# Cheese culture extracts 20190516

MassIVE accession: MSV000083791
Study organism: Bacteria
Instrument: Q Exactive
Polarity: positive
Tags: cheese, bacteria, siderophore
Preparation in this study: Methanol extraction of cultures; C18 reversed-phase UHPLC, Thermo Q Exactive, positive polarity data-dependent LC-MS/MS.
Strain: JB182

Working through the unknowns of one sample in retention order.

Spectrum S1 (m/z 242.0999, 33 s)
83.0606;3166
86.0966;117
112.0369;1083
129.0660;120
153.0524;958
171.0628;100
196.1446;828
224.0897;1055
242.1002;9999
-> Likely pantothenic acid, CC(C)(CO)C(O)C(=O)NCCC(=O)O (C9H17NO5, [M+Na]+).

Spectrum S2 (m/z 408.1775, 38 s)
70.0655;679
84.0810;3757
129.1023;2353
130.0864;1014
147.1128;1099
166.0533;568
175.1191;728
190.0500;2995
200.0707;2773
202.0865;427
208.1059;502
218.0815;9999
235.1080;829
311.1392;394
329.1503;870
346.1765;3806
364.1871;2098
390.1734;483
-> Neutral losses: CO2 to 364.1871. Small ions: 147.1128 C6H15N2O2+, 130.0864 C6H12NO2+, 129.1023 C6H13N2O+, 84.0810 C5H10N+, 70.0655 C4H8N+. Candidate ion formulas, none certain: C19H26N3O7+, score 0.22.

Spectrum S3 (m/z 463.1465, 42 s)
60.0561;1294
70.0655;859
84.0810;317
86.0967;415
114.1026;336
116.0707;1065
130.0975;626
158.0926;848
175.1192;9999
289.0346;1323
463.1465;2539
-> Tentative composition C20H23N4O9+. Likely class: Carboxylic acids and derivatives.
Peaks: m/z 70.0655 C4H8N+; m/z 86.0967 C5H12N+; m/z 116.0707 C5H10NO2+; m/z 130.0975 C5H12N3O+; m/z 158.0926 C6H12N3O2+; m/z 175.1192 C6H15N4O2+; m/z 289.0346 C14H9O7+; m/z 463.1465 precursor
